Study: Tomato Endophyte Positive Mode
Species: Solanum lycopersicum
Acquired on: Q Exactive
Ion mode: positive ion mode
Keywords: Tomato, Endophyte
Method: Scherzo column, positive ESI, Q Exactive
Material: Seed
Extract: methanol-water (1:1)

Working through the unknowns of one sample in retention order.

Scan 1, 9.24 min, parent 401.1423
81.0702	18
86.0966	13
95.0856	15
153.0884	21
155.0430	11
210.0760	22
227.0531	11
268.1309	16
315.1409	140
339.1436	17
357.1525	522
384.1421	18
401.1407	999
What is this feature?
Precursor loses CO2 to 357.1525, C3H2O3 to 315.1409.

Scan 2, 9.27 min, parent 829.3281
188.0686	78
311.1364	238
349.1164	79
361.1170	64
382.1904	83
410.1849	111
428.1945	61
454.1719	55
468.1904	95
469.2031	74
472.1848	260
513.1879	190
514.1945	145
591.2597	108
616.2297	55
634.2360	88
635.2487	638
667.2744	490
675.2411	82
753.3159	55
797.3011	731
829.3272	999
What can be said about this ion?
Fragment formulas: 797.3011 C40H46N4NaO12+, 634.2360 C31H37N3NaO10+, 472.1848 C25H27N3NaO5+, 454.1719 C21H28NO10+, 428.1945 C24H27N3NaO3+, 188.0686 C9H11NNaO2+. Tentatively C=CC1=C(C)C(Cc2[nH]c(C3c4[nH]c(Cc5[nH]c(C=O)c(C)c5CCOC5OC(CO)C(O)C(O)C5O)c(C)c4C(=O)C3C(=O)OC)c(CCC(=O)O)c2C)NC1=O or a related isomer (C41H50N4O13, [M+Na]+). Class: Tetrapyrroles and derivatives. (p = 0.52).
Structure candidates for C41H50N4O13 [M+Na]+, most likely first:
  C=CC1=C(C)C(Cc2[nH]c(C3c4[nH]c(Cc5[nH]c(C=O)c(C)c5CCOC5OC(CO)C(O)C(O)C5O)c(C)c4C(=O)C3C(=O)OC)c(CCC(=O)O)c2C)NC1=O, p=0.41
  C=CC1=C(C)C(Cc2[nH]c(C3c4[nH]c(Cc5[nH]c(C=O)c(C)c5CCO)c(C)c4C(=O)C3C(=O)OC)c(CCC(=O)OC3OC(CO)C(O)C(O)C3O)c2C)NC1=O (in silico), p=0.03
  not listed, p=0.56

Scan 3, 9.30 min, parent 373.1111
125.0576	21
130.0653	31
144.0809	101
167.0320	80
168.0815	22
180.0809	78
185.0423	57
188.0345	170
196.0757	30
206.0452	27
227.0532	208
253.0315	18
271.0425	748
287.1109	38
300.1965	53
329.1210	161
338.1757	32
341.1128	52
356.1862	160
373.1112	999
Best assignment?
Likely formula C14H22O10 ([M+Na]+, ion C14H22NaO10+). A better scan would help confirm this. (p = 0.92).
Structure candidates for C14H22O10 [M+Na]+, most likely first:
  CC(C)CC(=O)OC1OC(COC(=O)CC(=O)O)C(O)C(O)C1O (in silico), p=0.08
  CCC(C)C(=O)OC1OC(COC(=O)CC(=O)O)C(O)C(O)C1O (in silico), p=0.03
  not listed, p=0.89

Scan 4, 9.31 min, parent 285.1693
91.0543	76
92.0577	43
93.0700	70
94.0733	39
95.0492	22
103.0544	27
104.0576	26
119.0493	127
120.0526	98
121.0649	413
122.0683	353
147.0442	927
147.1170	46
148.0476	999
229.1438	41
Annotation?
Ion formula C15H25O5+; adduct and structure open. A better scan would help confirm this. (p = 0.94)

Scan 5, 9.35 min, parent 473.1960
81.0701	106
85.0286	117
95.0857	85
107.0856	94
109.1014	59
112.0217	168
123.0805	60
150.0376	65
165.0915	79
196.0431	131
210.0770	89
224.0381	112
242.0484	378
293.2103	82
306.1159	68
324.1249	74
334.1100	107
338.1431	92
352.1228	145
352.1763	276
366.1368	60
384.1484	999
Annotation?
Ranked ion formulas (unconfirmed): C21H33N2O8S+, score 0.26. By mass alone: 109.1014 C8H13+, 107.0856 C8H11+, 95.0857 C7H11+, 85.0286 C4H5O2+, 81.0701 C6H9+.

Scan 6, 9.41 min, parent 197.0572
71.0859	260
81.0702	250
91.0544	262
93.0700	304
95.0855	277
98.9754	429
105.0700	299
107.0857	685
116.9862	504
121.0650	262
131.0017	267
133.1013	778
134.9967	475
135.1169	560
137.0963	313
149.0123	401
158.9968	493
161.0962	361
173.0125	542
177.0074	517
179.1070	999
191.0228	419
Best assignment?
Best ion formula, uncertain: C11H10NaO2+. This ion alone may not settle the call. Much of the strong signal is not assigned to this ion.

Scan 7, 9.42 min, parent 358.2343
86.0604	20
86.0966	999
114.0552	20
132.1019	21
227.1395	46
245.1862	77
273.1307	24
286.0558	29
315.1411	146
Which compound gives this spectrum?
Assigned ions: 245.1862 C12H25N2O3+, 227.1395 C11H19N2O3+, 86.0966 C5H12N+. Likely formula C17H31N3O5 ([M+H]+, ion C17H32N3O5+). (p = 0.89)

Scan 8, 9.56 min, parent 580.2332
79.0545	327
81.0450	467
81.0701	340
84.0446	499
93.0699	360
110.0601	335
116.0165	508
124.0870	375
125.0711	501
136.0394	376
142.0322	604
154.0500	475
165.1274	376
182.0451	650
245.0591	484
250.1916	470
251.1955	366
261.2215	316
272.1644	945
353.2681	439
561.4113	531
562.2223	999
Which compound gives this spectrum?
Ranked ion formulas (unconfirmed): C27H38N3O9S+, score 0.25. Precursor loses H2O to 562.2223. By mass alone: 154.0500 C7H8NO3+, 125.0711 C6H9N2O+, 124.0870 C6H10N3+, 110.0601 C6H8NO+, 93.0699 C7H9+, 84.0446 C4H6NO+, 81.0701 C6H9+, 81.0450 C4H5N2+.

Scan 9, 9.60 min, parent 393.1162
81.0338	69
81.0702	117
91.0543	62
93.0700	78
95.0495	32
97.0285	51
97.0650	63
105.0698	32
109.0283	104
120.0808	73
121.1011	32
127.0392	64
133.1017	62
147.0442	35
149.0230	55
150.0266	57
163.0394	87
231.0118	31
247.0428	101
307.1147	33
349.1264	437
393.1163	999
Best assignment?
Ranked ion formulas (unconfirmed): C17H22NaO9+, score 0.26. Precursor loses CO2 to 349.1264. By mass alone: 133.1017 C10H13+, 127.0392 C6H7O3+, 120.0808 C8H10N+, 97.0650 C6H9O+, 93.0700 C7H9+, 91.0543 C7H7+, 81.0702 C6H9+, 81.0338 C5H5O+.

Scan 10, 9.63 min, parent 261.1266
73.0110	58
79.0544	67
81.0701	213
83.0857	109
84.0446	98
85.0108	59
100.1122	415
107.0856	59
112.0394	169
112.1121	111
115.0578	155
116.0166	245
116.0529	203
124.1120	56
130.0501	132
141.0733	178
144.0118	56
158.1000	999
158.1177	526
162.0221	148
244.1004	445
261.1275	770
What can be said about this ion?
Tentatively 2-[(2-pentyl-1,3-thiazolidine-4-carbonyl)amino]acetic acid, CCCCCC1NC(C(=O)NCC(=O)O)CS1 or a related isomer (C11H20N2O3S, [M+H]+). Class: Carboxylic acids and derivatives. (p = 0.65).
Structure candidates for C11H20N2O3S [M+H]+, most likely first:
  2-[(2-pentyl-1,3-thiazolidine-4-carbonyl)amino]acetic acid, CCCCCC1NC(C(=O)NCC(=O)O)CS1, p=0.65
  not listed, p=0.35

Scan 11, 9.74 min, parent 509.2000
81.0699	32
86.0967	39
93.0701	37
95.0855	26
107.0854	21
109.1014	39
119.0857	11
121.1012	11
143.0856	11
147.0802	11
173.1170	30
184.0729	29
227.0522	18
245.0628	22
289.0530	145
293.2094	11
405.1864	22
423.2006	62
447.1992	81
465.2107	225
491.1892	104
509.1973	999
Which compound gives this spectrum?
Precursor loses H2O to 491.1892, CO2 to 465.2107, C3H2O3 to 423.2006. By mass alone: 119.0857 C9H11+, 109.1014 C8H13+, 107.0854 C8H11+, 95.0855 C7H11+, 93.0701 C7H9+, 86.0967 C5H12N+, 81.0699 C6H9+.

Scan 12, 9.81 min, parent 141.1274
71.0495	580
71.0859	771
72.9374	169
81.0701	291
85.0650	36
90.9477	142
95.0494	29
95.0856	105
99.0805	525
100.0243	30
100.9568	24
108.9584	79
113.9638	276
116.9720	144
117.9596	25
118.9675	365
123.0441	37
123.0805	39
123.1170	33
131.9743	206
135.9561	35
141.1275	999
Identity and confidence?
Ion formula C9H17O+; adduct and structure open. A better scan would help confirm this. (p = 0.97)

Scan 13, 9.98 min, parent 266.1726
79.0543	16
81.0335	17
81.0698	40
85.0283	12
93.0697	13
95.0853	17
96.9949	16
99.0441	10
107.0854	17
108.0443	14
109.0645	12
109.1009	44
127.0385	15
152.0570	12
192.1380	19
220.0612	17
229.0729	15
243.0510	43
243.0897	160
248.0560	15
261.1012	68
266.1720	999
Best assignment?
Ion formula C13H25NNaO3+; adduct and structure open. This ion alone may not settle the call.

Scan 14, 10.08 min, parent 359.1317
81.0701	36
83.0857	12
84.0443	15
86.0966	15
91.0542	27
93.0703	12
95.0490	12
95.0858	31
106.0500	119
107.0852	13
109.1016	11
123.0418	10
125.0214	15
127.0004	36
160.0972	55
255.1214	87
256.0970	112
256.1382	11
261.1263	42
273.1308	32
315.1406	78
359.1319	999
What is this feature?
Precursor loses C3H2O3 to 273.1308. By mass alone: 160.0972 C7H14NO3+, 107.0852 C8H11+, 106.0500 C3H8NO3+, 95.0858 C7H11+, 91.0542 C7H7+, 86.0966 C5H12N+, 84.0443 C4H6NO+, 81.0701 C6H9+.

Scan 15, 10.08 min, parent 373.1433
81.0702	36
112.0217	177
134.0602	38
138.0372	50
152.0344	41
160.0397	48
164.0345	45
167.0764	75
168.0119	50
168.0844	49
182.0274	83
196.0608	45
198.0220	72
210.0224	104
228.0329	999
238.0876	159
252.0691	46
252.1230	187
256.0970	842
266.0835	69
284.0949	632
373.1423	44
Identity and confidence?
Ranked ion formulas (unconfirmed): C16H25N2O6S+, score 0.35.
